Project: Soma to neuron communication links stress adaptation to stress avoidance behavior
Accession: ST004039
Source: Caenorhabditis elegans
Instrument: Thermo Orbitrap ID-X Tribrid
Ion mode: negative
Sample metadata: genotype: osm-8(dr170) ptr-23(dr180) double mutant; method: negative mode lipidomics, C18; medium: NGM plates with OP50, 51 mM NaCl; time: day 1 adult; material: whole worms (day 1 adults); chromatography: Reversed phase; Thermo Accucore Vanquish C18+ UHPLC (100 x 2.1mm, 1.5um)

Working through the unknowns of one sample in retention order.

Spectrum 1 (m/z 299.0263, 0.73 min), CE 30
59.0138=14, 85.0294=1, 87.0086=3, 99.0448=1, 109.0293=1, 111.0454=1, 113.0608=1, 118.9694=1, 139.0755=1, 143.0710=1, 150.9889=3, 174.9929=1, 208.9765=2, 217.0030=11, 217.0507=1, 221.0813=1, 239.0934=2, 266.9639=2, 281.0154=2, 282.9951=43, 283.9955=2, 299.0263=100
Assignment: No confident match or formula.

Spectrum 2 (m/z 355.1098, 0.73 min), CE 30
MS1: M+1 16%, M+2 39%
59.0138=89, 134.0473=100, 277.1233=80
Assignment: Ion C13H24ClN2O5S-, likely [M+Cl]- of C13H24N2O5S; structure open. Likely class: Carboxylic acids and derivatives. Another ion of the same compound would help confirm this. Estimated probability 0.93.
Peak assignments: 59.0138 C2H3O2- | 277.1233 C11H21N2O4S- (C2H3ClO lost)

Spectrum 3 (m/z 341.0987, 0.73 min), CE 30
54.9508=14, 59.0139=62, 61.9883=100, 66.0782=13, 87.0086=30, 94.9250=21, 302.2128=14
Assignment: Best ion formula, uncertain: C14H17N2O8-. A better scan would help confirm this. Estimated probability 0.84. The spectrum may be mixed.
Peak assignments: 59.0139 C2H3O2- | 87.0086 C3H3O3-

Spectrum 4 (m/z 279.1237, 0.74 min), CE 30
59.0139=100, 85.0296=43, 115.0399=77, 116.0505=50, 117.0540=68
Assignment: Ion C15H19O5-, likely [M-H]- of C15H20O5; structure open. A better scan would help confirm this. Estimated probability 0.93. The spectrum may be mixed.
Peak assignments: 59.0139 C2H3O2- | 85.0296 C4H5O2- | 115.0399 C5H7O3-

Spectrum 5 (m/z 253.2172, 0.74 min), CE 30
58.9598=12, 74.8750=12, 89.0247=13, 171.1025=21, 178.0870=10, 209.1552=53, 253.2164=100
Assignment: Best ion formula, uncertain: C16H29O2-. The spectrum may be mixed.

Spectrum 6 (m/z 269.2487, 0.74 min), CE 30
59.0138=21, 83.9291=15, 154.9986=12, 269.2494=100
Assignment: Best ion formula, uncertain: C17H33O2-. A better scan would help confirm this. The spectrum may be mixed.

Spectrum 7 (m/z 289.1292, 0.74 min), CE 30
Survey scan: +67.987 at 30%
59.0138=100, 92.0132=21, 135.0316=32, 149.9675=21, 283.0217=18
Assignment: Composition C13H21O7-; not identified further. A better scan would help confirm this. Estimated probability 0.94.
Peak assignments: 59.0138 C2H3O2-

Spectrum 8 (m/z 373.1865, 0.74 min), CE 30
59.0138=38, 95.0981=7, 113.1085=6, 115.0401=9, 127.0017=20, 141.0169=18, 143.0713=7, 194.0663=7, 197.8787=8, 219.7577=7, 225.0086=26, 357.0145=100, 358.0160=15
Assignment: Best ion formula, uncertain: C18H29O8-. A better scan would help confirm this. Some main peaks are unassigned, so the spectrum may be mixed. The spectrum may be mixed.

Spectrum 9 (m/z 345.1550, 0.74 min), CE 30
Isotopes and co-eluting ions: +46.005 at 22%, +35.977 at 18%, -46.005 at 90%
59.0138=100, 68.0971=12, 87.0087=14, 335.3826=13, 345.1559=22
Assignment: Best ion formula, uncertain: C16H25O8-. Estimated probability 0.85.
Peak assignments: 59.0138 C2H3O2- | 87.0087 C3H3O3- | 345.1559 C16H25O8- precursor

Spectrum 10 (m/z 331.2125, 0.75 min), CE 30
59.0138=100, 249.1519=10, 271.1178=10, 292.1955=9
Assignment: Composition C17H31O6-; not identified further. A better scan would help confirm this. Estimated probability 0.97. The spectrum may be mixed.
Peak assignments: 59.0138 C2H3O2-

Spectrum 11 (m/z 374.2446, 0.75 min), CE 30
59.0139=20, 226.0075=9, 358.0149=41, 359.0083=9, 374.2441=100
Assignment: Best ion formula, uncertain: C21H32N3O3-. Another ion of the same compound would help confirm this. The spectrum may be mixed.

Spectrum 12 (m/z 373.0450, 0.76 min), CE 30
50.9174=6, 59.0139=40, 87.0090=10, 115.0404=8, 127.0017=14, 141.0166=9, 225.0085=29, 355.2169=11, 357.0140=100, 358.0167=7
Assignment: Unknown. The spectrum may be mixed.

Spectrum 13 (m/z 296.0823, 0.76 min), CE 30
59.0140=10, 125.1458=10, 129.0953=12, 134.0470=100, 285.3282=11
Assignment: Ion C11H14N5O3S-, likely [M-H]- of C11H15N5O3S; structure open. A better scan would help confirm this. Estimated probability 0.76.
Peak assignments: 59.0140 C2H3O2- | 134.0470 C5H4N5-
Candidates for C11H15N5O3S [M-H]-, with the chance of each: 0.23 5'-methylthioadenosine, CSCC1OC(n2cnc3c(N)ncnc32)C(O)C1O | 0.77 something else

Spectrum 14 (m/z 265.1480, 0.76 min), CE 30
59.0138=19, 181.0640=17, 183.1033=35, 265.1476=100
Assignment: Best ion formula, uncertain: C12H25O4S-. Likely class: Organic sulfuric acids and derivatives. A better scan would help confirm this. Estimated probability 0.70. The spectrum may be mixed.
Peak assignments: 59.0138 C2H3O2- | 183.1033 C10H15O3- (C2H10OS lost) | 265.1476 C12H25O4S- precursor
Candidates for C12H26O4S [M-H]-, with the chance of each: 0.11 Dodecyl sulfate, CCCCCCCCCCCCOS(=O)(=O)O | 0.89 something else

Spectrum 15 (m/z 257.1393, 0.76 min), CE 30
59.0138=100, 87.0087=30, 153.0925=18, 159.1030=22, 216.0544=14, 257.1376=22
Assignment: Ion C13H21O5-, likely [M-H]- of C13H22O5; structure open. Estimated probability 0.80. The spectrum may be mixed.
Peak assignments: 59.0138 C2H3O2- | 87.0087 C3H3O3- | 153.0925 C9H13O2- | 159.1030 C8H15O3- (C5H6O2 lost) | 257.1376 C13H21O5- precursor

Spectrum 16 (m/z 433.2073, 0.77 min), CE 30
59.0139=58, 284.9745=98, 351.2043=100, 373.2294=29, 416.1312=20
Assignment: Best ion formula, uncertain: C20H33O10-. A better scan would help confirm this. The spectrum may be mixed.

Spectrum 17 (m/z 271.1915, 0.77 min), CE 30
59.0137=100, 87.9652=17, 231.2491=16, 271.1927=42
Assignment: Best ion formula, uncertain: C15H27O4-. Estimated probability 0.68. The spectrum may be mixed.
Peak assignments: 59.0137 C2H3O2- | 271.1927 C15H27O4- precursor

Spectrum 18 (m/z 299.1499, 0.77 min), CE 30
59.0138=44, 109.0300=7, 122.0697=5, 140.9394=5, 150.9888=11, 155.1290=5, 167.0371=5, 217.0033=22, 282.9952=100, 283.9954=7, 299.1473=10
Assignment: Best ion formula, uncertain: C15H23O6-. Another ion of the same compound would help confirm this. The spectrum may be mixed.

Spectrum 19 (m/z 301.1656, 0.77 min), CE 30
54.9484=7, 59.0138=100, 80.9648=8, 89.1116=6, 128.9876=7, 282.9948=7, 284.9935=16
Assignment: Composition C15H25O6-; not identified further. A better scan would help confirm this. Estimated probability 0.90. The spectrum may be mixed.
Peak assignments: 59.0138 C2H3O2-

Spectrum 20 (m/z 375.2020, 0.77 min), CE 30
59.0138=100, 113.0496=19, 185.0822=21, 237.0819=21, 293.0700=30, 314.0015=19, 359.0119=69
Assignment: Composition C18H31O8-; not identified further. A better scan would help confirm this. The spectrum may be mixed.

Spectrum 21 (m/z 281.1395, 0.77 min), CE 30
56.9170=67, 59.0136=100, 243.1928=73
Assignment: Best ion formula, uncertain: C15H21O5-. Another ion of the same compound would help confirm this. The spectrum may be mixed.

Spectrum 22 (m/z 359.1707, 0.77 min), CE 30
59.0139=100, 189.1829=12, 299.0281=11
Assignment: Best ion formula, uncertain: C17H27O8-. Estimated probability 0.88. The spectrum may be mixed.
Peak assignments: 59.0139 C2H3O2-
